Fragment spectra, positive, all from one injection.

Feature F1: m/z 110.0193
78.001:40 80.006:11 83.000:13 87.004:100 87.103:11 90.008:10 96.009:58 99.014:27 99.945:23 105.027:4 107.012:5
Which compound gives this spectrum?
Reads as magnesium adduct ion (MgC2H7O2Na+). Eluted at 2.3 min.

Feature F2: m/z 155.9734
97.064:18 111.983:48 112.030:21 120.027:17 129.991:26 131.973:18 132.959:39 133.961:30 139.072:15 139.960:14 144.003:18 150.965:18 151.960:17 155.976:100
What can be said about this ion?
Reads as inorganic or metal-containing ion. This scan alone may not settle the call. Eluted at 2.5 min.

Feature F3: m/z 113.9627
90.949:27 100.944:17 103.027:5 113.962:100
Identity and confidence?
Reads as iron adduct ion (FeC2H4NO+). This scan alone may not settle the call. Eluted at 2.7 min.

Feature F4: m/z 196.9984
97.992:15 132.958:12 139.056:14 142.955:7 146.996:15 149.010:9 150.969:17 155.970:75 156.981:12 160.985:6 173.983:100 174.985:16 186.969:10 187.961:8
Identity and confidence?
Reads as inorganic or metal-containing ion. Eluted at 2.7 min.

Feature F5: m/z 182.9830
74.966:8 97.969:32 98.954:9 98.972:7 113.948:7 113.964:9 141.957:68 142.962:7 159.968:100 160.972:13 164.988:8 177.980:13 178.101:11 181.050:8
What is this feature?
Reads as inorganic or metal-containing ion. This scan alone may not settle the call. Eluted at 2.7 min.

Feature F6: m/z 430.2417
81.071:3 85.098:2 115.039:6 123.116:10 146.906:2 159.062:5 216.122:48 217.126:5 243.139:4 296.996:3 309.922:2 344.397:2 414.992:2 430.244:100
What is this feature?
Tentatively COC(=O)CCC(=O)OCCN1C(C)(C)CC(OC(=O)CCC(=O)OC)CC1(C)C (C21H35NO8, [M+H]+). Likely class: Carboxylic acids and derivatives. This scan alone may not settle the call. Eluted at 3.1 min.
Candidates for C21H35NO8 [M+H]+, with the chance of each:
COC(=O)CCC(=O)OCCN1C(C)(C)CC(OC(=O)CCC(=O)OC)CC1(C)C 61%
something else 39%
Annotated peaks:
m/z 81.071 C6H9+
m/z 115.039 C5H7O3+
m/z 123.116 C9H15+
m/z 216.122 C10H18NO4+
m/z 430.244 precursor

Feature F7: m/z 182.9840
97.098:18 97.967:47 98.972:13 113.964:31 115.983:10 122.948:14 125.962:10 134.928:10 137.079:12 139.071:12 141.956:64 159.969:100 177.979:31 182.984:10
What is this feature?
Reads as inorganic or metal-containing ion. This scan alone may not settle the call. Eluted at 3.1 min.

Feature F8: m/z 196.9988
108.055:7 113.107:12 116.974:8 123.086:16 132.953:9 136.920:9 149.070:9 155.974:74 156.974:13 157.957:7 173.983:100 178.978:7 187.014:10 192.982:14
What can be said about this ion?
Reads as inorganic or metal-containing ion. Eluted at 3.2 min.

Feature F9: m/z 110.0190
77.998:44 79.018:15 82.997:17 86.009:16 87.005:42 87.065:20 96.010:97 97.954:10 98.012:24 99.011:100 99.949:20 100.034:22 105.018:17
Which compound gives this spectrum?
Reads as magnesium adduct ion (MgC2H7O2Na+). Eluted at 3.2 min.

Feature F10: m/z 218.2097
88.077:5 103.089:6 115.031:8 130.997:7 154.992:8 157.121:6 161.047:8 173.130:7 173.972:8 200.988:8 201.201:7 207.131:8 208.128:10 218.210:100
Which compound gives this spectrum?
Ion formula probably C12H28NO2+. This scan alone may not settle the call. Eluted at 3.4 min.

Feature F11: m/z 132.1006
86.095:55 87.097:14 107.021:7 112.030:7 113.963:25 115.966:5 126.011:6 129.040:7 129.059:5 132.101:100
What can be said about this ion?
The ion is C6H14NO2+. This scan alone may not settle the call. Eluted at 3.4 min.

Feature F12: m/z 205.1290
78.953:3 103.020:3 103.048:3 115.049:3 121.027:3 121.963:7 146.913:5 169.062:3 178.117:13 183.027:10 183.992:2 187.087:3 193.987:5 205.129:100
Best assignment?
Ion formula probably C10H18N2NaO+. This scan alone may not settle the call. Eluted at 3.5 min.

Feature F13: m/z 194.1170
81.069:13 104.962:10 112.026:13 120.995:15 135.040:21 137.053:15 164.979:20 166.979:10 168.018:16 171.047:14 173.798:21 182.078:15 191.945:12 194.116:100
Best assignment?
The ion is C11H16NO2+. This scan alone may not settle the call. Much of the strong signal is not assigned to this ion. Eluted at 3.5 min.

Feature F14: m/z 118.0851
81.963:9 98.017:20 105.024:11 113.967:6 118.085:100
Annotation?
Ion formula probably C5H12NO2+. This scan alone may not settle the call. Eluted at 3.7 min.

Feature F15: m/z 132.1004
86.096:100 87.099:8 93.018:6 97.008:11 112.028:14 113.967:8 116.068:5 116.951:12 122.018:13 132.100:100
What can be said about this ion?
Neutral losses: CH2O2 to 86.096. Eluted at 3.9 min.

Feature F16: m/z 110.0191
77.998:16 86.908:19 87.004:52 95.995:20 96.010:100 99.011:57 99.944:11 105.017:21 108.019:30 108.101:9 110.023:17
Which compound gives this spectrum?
Reads as magnesium adduct ion (MgC2H7O2Na+). Eluted at 4.1 min.

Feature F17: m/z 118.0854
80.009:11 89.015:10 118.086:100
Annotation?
The ion is C5H12NO2+. This scan alone may not settle the call. Eluted at 4.2 min.

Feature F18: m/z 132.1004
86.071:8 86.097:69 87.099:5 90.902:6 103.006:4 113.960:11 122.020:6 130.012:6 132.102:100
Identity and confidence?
Tentatively Leucine, CC(C)CC(N)C(=O)O or a related isomer (C6H13NO2, [M+H]+). Likely class: Carboxylic acids and derivatives. This scan alone may not settle the call. Eluted at 4.5 min.
Candidates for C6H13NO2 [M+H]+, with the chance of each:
Leucine, CC(C)CC(N)C(=O)O 52%
Isoleucine, CCC(C)C(N)C(=O)O 5%
something else 43%
Annotated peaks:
m/z 86.097 C5H12N+ (CH2O2 lost)
m/z 132.102 precursor

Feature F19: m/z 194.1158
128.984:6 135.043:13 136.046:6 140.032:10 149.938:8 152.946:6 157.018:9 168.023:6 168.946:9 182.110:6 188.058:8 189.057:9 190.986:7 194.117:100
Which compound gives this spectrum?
The ion is C11H16NO2+. This scan alone may not settle the call. Eluted at 4.6 min.

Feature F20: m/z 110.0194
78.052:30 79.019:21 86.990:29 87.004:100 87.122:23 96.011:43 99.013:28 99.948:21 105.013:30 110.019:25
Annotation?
Reads as magnesium adduct ion (MgC2H7O2Na+). This scan alone may not settle the call. Eluted at 4.8 min.

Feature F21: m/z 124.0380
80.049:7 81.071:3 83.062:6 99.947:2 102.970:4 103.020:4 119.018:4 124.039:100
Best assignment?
The ion is C6H6NO2+. This scan alone may not settle the call. Eluted at 4.9 min.

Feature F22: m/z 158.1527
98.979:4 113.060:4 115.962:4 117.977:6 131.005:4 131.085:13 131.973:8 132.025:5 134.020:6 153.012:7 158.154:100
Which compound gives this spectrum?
Ion formula probably C9H20NO+. This scan alone may not settle the call. Eluted at 5.0 min.

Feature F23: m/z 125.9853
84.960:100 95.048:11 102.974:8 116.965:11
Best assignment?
Reads as inorganic or metal-containing ion. This scan alone may not settle the call. Eluted at 5.1 min.

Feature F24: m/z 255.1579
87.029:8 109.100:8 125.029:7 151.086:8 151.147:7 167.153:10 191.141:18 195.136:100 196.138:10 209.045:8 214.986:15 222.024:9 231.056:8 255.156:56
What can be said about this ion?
Ion formula probably C12H24NaO4+. Eluted at 5.3 min.
Annotated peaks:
m/z 191.141 C11H20NaO+ (CH2O2 + H2O lost)
m/z 195.136 C10H20NaO2+ (C2H4O2 lost)
m/z 255.156 precursor

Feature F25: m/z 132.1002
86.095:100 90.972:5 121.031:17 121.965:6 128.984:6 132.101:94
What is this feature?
Neutral losses: CH2O2 to 86.095. Eluted at 5.6 min.

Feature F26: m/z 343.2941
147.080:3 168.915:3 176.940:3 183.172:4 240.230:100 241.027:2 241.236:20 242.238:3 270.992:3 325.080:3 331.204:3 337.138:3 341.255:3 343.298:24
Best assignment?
The ion is C19H39N2O3+. Likely class: Carboxylic acids and derivatives. This scan alone may not settle the call. Eluted at 5.6 min.
Annotated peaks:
m/z 183.172 C12H23O+
m/z 240.230 C15H30NO+
m/z 343.298 precursor

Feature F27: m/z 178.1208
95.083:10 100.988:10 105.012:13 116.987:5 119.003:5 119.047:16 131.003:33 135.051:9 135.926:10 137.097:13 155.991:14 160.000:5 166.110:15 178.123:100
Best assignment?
Ion formula probably C11H16NO+. This scan alone may not settle the call. Eluted at 5.6 min.

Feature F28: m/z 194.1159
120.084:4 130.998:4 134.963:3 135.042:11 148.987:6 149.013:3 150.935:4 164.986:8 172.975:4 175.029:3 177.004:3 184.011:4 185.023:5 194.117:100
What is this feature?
Ion formula probably C11H16NO2+. This scan alone may not settle the call. Eluted at 5.7 min.

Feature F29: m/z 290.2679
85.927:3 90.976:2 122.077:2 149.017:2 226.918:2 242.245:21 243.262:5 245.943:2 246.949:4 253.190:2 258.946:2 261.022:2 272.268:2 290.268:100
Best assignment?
Ion formula probably C16H36NO3+. This scan alone may not settle the call. Eluted at 5.7 min.

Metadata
Mass spectrometer: maXis
Run details: run type: blank; method: reverse phase C18, ESI positive, maXis Impact HD
Title: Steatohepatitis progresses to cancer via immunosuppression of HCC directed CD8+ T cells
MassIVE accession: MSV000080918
